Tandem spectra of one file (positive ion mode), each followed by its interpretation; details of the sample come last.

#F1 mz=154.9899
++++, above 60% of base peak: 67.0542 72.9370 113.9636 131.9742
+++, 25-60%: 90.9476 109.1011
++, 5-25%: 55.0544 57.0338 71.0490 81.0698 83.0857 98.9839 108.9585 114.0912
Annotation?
Likely iron adduct ion: FeC4H7N2O+. Retention 375 s.

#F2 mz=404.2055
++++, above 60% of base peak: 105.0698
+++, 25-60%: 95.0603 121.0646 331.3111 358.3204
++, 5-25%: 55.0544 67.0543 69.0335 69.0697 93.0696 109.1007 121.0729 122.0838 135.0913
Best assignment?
C22H30NO6+; most likely C22H26O6 as [M+NH4]+. No structure assigned. Retention 375 s.
Possible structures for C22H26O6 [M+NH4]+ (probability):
  Cc1ccc(C2OC3COC(c4ccc(C)cc4)OC3C(C(O)CO)O2)cc1, p=0.33
  Cc1ccc(C2OCC(C3OC(c4ccc(C)cc4)OC3C(O)CO)O2)cc1, p=0.04
  Cc1ccc(C2OCC(C(O)C(O)C3COC(c4ccc(C)cc4)O3)O2)cc1, p=0.04
  Cc1cccc(C2OC3COC(c4cccc(C)c4)OC3C(C(O)CO)O2)c1, p=0.03
  something else, p=0.56
Annotated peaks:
  121.0646 C8H9O+
  109.1007 C8H13+
  105.0698 C8H9+
  93.0696 C7H9+
  69.0697 C5H9+
  69.0335 C4H5O+
  67.0543 C5H7+
  55.0544 C4H7+

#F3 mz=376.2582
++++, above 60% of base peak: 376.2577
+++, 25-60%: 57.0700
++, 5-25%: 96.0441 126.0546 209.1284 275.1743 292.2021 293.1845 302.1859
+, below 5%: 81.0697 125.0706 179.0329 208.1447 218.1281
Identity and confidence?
Likely CC(C)(C)C(=O)Nc1cc(NC(=O)C(C)(C)C)cc(NC(=O)C(C)(C)C)c1 (C21H33N3O3, [M+H]+). Class: Benzene and substituted derivatives. Retention 375 s.
Possible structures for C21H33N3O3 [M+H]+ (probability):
  CC(C)(C)C(=O)Nc1cc(NC(=O)C(C)(C)C)cc(NC(=O)C(C)(C)C)c1, p=0.73
  something else, p=0.27
Annotated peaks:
  376.2577 C21H34N3O3+ precursor
  302.1859 C17H24N3O2+
  293.1845 C16H25N2O3+
  292.2021 C16H26N3O2+ (*Nc1cc(NC(=O)C(C)(C)C)cc(NC(=O)C(C)(C)C)c1)
  275.1743 C16H23N2O2+ (*c1cc(NC(=O)C(C)(C)C)cc(NC(=O)C(C)(C)C)c1)
  218.1281 C12H16N3O+
  209.1284 C11H17N2O2+
  208.1447 C11H18N3O+
  126.0546 C6H8NO2+
  125.0706 C6H9N2O+
  96.0441 C5H6NO+
  81.0697 C6H9+
  57.0700 C4H9+ (*C(C)(C)C)

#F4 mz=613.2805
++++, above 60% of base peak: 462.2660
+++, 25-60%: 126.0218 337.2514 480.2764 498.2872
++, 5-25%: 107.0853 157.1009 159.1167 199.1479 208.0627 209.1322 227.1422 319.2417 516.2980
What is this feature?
Ion formula C26H49N2O10S2+; adduct and structure open. Class: Steroids and steroid derivatives. Retention 376 s.
Annotated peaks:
  516.2980 C26H46NO7S+
  227.1422 C16H19O+
  199.1479 C15H19+
  159.1167 C12H15+
  157.1009 C12H13+
  126.0218 C2H8NO3S+
  107.0853 C8H11+

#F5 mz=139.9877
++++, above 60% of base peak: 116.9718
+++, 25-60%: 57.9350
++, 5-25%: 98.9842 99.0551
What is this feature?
Likely inorganic or metal-containing ion. Retention 377 s.

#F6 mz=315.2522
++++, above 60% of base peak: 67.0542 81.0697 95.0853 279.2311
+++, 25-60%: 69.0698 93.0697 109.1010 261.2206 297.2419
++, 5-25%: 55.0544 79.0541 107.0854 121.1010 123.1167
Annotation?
A weak lead: FA 18:1;O2, C18H34O4, [M+H]+. Retention 377 s.
Annotated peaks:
  297.2419 C18H33O3+
  279.2311 C18H31O2+
  261.2206 C18H29O+
  123.1167 C9H15+
  121.1010 C9H13+
  109.1010 C8H13+
  107.0854 C8H11+
  95.0853 C7H11+
  93.0697 C7H9+
  81.0697 C6H9+
  79.0541 C6H7+
  69.0698 C5H9+
  67.0542 C5H7+
  55.0544 C4H7+

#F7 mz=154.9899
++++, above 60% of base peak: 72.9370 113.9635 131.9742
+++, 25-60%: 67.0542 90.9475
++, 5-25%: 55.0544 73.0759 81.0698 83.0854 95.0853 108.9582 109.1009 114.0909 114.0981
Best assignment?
Likely iron adduct ion: FeC4H7N2O+. Retention 379 s.

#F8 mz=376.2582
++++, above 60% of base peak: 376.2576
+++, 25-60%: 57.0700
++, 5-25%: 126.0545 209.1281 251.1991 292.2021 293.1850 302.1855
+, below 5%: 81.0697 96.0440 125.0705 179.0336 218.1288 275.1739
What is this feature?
Tentatively CC(C)(C)C(=O)Nc1cc(NC(=O)C(C)(C)C)cc(NC(=O)C(C)(C)C)c1 (C21H33N3O3, [M+H]+). Retention 379 s.
Possible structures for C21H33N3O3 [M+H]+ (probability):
  CC(C)(C)C(=O)Nc1cc(NC(=O)C(C)(C)C)cc(NC(=O)C(C)(C)C)c1, p=0.60
  N-[3,5-bis(2-methylbutanoylamino)phenyl]-2-methylbutanamide, CCC(C)C(=O)Nc1cc(NC(=O)C(C)CC)cc(NC(=O)C(C)CC)c1, p=0.04
  something else, p=0.36
Annotated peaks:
  376.2576 C21H34N3O3+ precursor
  302.1855 C17H24N3O2+
  293.1850 C16H25N2O3+
  292.2021 C16H26N3O2+
  275.1739 C16H23N2O2+
  251.1991 C14H25N3O+•
  218.1288 C12H16N3O+
  209.1281 C11H17N2O2+
  126.0545 C6H8NO2+
  125.0705 C6H9N2O+
  96.0440 C5H6NO+
  81.0697 C6H9+
  57.0700 C4H9+

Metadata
Source: Mus musculus
Mass spectrometer: Q Exactive
Material: feces
Extract: 70% methanol
Study: BAAT knockout mouse metabolome
Keywords: Mouse, bile acid, BAAT
Accession: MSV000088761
